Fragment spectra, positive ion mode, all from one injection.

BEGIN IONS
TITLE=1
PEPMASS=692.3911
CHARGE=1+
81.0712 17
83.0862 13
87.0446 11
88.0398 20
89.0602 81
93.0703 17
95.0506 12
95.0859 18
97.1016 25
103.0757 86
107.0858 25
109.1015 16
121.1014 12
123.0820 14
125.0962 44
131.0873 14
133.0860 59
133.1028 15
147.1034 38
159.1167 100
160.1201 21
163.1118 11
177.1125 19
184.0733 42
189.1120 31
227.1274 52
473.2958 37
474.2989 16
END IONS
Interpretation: Low-mass fragments fit 159.1167 C12H15+, 133.0860 C6H13O3+, 121.1014 C9H13+, 109.1015 C8H13+, 107.0858 C8H11+, 103.0757 C5H11O2+, 97.1016 C7H13+, 95.0859 C7H11+, 93.0703 C7H9+, 89.0602 C4H9O2+, 88.0398 C3H6NO2+, 87.0446 C4H7O2+, 83.0862 C6H11+. Formula: undetermined. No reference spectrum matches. Retention time: 4.6 min.

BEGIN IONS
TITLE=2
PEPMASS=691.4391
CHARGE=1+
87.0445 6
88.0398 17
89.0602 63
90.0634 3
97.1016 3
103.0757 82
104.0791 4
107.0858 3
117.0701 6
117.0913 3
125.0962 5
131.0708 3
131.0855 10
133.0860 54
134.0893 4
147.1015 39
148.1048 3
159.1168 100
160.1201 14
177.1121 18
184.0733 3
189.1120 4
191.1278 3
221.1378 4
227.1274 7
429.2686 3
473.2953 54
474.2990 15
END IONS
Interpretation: Low-mass fragments fit 159.1168 C12H15+, 133.0860 C6H13O3+, 131.0855 C10H11+, 117.0701 C9H9+, 103.0757 C5H11O2+, 89.0602 C4H9O2+, 88.0398 C3H6NO2+, 87.0445 C4H7O2+. Formula: undetermined. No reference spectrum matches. Retention time: 4.7 min.

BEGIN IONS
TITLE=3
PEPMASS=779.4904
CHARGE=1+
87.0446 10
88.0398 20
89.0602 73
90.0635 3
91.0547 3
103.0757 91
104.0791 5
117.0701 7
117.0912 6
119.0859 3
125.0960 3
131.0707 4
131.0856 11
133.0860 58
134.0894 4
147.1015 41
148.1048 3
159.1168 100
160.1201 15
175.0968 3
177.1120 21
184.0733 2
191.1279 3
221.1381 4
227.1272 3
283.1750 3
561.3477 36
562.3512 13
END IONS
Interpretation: Low-mass fragments fit 159.1168 C12H15+, 133.0860 C6H13O3+, 131.0856 C10H11+, 117.0912 C6H13O2+, 117.0701 C9H9+, 103.0757 C5H11O2+, 89.0602 C4H9O2+, 88.0398 C3H6NO2+, 87.0446 C4H7O2+. Formula: undetermined. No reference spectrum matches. Retention time: 4.7 min.

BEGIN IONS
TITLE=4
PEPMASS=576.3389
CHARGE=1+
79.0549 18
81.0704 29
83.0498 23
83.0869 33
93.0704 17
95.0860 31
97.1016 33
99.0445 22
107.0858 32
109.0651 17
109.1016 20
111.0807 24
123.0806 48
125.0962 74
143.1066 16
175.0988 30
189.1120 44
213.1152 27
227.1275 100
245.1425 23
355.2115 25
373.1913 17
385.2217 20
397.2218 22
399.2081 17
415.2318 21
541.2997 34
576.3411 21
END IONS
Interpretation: Best ion formula, uncertain: C28H50NO11+. Retention time: 4.5 min.
Peaks: 79.0549 = C6H7+; 81.0704 = C6H9+; 83.0498 = C5H7O+; 93.0704 = C7H9+; 95.0860 = C7H11+; 97.1016 = C7H13+; 99.0445 = C5H7O2+; 107.0858 = C8H11+; 109.0651 = C7H9O+; 109.1016 = C8H13+; 111.0807 = C7H11O+; 143.1066 = C8H15O2+; 175.0988 = C11H13NO+•; 189.1120 = C9H17O4+; 213.1152 = C14H15NO+•; 227.1275 = C12H19O4+; 245.1425 = C15H19NO2+•; 355.2115 = C19H31O6+; 385.2217 = C20H33O7+; 397.2218 = C21H33O7+; 415.2318 = C21H35O8+; 541.2997 = C28H45O10+; 576.3411 = C28H50NO11+ (precursor)

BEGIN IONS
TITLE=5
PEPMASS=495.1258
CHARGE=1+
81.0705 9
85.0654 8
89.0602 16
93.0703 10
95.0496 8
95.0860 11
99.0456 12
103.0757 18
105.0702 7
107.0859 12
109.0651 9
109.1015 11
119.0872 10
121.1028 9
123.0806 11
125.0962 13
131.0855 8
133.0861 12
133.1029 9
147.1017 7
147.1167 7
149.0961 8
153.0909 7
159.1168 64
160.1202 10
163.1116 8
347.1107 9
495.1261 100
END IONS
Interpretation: Low-mass fragments fit 159.1168 C12H15+, 147.1167 C11H15+, 147.1017 C7H15O3+, 133.0861 C6H13O3+, 131.0855 C10H11+, 109.1015 C8H13+, 109.0651 C7H9O+, 107.0859 C8H11+, 105.0702 C8H9+, 103.0757 C5H11O2+, 95.0860 C7H11+, 95.0496 C6H7O+, 93.0703 C7H9+, 89.0602 C4H9O2+, 85.0654 C5H9O+, 81.0705 C6H9+. Formula: undetermined. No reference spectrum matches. Retention time: 4.6 min.

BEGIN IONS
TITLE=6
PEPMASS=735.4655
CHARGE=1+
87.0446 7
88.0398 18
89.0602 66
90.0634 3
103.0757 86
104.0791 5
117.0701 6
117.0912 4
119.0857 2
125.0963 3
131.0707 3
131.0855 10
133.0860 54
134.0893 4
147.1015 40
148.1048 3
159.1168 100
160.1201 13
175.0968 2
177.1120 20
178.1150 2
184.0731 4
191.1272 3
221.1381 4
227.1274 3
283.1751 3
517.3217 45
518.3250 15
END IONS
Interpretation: Low-mass fragments fit 159.1168 C12H15+, 133.0860 C6H13O3+, 131.0855 C10H11+, 117.0701 C9H9+, 103.0757 C5H11O2+, 89.0602 C4H9O2+, 88.0398 C3H6NO2+, 87.0446 C4H7O2+. Formula: undetermined. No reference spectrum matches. Retention time: 4.7 min.

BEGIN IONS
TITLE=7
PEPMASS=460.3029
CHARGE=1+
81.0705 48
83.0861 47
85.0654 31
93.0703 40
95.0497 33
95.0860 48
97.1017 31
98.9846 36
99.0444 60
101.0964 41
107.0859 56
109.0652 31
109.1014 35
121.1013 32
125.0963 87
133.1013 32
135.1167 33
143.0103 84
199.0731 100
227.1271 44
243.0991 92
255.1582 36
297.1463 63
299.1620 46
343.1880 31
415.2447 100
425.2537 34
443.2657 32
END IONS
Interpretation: Best ion formula, uncertain: C20H47NO8P+. This scan alone may not settle the call. Retention time: 4.5 min.
Peaks: 81.0705 = C6H9+; 83.0861 = C6H11+; 85.0654 = C5H9O+; 93.0703 = C7H9+; 95.0497 = C6H7O+; 95.0860 = C7H11+; 97.1017 = C7H13+; 98.9846 = H4O4P+; 99.0444 = C5H7O2+; 101.0964 = C6H13O+; 107.0859 = C8H11+; 109.0652 = C7H9O+; 109.1014 = C8H13+; 121.1013 = C9H13+; 133.1013 = C10H13+; 135.1167 = C10H15+; 143.0103 = C2H8O5P+; 199.0731 = C6H16O5P+; 227.1271 = C12H19O4+; 243.0991 = C8H20O6P+; 299.1620 = C12H28O6P+; 343.1880 = C14H32O7P+; 415.2447 = C18H40O8P+

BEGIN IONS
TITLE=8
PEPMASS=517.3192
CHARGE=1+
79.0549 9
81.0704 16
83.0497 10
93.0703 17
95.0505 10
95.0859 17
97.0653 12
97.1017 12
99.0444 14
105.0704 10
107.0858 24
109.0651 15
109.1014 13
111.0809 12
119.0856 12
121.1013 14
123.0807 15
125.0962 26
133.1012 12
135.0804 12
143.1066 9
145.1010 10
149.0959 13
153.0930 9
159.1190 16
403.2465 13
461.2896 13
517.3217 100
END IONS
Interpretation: Candidate ion formulas, none certain: C27H49O7S+ 0.78. Top candidate: [M+H]+ of C27H48O7S. Under C27H49O7S+: fragments: 403.2465 C24H35O5+, 149.0959 C10H13O+, 145.1010 C11H13+, 143.1066 C8H15O2+, 133.1012 C10H13+, 121.1013 C9H13+, 119.0856 C9H11+, 111.0809 C7H11O+, 109.1014 C8H13+, 109.0651 C7H9O+, 107.0858 C8H11+, 105.0704 C8H9+, 99.0444 C5H7O2+, 97.1017 C7H13+, 97.0653 C6H9O+, 95.0859 C7H11+, 93.0703 C7H9+, 83.0497 C5H7O+, 81.0704 C6H9+, 79.0549 C6H7+. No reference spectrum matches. Retention time: 4.6 min.

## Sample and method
Organism: Homo sapiens
Acquired on: Q Exactive
Preparation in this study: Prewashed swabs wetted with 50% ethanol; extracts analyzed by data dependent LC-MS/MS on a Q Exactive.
Study design: Skin and clothing surfaces of volunteers were swabbed to map the chemicals found on the body and belongings. Samples from head, hands, face, pants and shoes were collected from several volunteers and analyzed by untargeted MS/MS.
Extract: 50% ethanol swab
Material: skin and surface swab
Data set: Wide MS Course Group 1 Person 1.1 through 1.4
